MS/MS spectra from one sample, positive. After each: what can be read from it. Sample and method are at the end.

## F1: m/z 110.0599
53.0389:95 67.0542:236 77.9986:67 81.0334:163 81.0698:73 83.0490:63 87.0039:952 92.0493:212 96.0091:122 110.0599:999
Mass differences fit H2O to 92.0493, HNCO to 67.0542. C6H8NO+; most likely C6H7NO as [M+H]+. No structure assigned. Retention time: 1.4 min.

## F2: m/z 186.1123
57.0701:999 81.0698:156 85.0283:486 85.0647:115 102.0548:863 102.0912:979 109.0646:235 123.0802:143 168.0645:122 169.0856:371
Mass differences fit NH3 to 169.0856, C5H7NO3 to 57.0701. C9H16NO3+; most likely C9H15NO3 as [M+H]+. No structure assigned. Estimated probability 0.81. Retention time: 1.4 min.
Candidates for C9H15NO3 [M+H]+, with the chance of each: CC(=O)CC(=O)NC(=O)CC(C)C (in silico): 7%; 2-methyl-N-(3-oxobutanoyl)butanamide, CCC(C)C(=O)NC(=O)CC(C)=O: 6%; N-(3-oxobutanoyl)pentanamide, CCCCC(=O)NC(=O)CC(C)=O: 4%; other: 83%

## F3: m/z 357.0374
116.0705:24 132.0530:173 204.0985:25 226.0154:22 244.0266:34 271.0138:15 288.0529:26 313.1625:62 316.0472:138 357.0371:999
C13H16Cl2N2NaO4+; most likely C13H16Cl2N2O4 as [M+Na]+. No structure assigned. This ion alone may not settle the call. Estimated probability 0.84. Retention time: 1.4 min.

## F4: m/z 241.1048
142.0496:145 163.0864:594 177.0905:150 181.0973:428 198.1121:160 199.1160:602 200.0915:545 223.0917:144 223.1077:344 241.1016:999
Formula: undetermined. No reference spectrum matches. Retention time: 1.4 min.

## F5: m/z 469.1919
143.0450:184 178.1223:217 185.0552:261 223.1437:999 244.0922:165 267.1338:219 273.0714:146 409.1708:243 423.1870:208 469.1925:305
Mass differences fit CH2O2 to 423.1870, C2H4O2 to 409.1708. C20H29N4O9+; most likely C20H28N4O9 as [M+H]+. No structure assigned. Estimated probability 0.81. Retention time: 1.4 min.

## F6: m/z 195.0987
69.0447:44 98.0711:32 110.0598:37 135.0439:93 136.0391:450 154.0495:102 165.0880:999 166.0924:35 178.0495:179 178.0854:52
Mass differences fit CH2O to 165.0880. Tentative composition C9H16NaO3+. This scan alone may not settle the call. Estimated probability 0.76. Retention time: 1.5 min.

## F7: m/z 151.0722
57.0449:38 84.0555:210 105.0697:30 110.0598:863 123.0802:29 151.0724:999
Low-mass fragments fit 110.0598 C6H8NO+, 84.0555 C3H6N3+. Formula: undetermined. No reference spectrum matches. Retention time: 1.5 min.

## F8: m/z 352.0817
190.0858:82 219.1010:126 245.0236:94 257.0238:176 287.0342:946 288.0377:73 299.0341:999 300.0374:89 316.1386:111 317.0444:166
Mass differences fit H2O + NH3 to 317.0444. [M+NH4]+ of C13H16Cl2N2O4; best candidate, uncertain: CC(=O)Nc1ccc(C(O)C(CO)NC(=O)C(Cl)Cl)cc1. Likely class: Benzene and substituted derivatives. Estimated probability 0.65. Retention time: 1.5 min.
Candidates for C13H16Cl2N2O4 [M+NH4]+, with the chance of each: CC(=O)Nc1ccc(C(O)C(CO)NC(=O)C(Cl)Cl)cc1: 65%; CC(=O)Nc1cccc(C(O)C(CO)NC(=O)C(Cl)Cl)c1 (in silico): 3%; other: 32%

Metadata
Sample origin: Alternaria
MS platform: Q Exactive
Material: fungal culture extract
Extract: ethyl acetate
Method: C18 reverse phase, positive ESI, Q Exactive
Time: 3 weeks
Title: Chemical and Genetic Fungal Diversity
Keywords: LCMS, ALTERNARIA
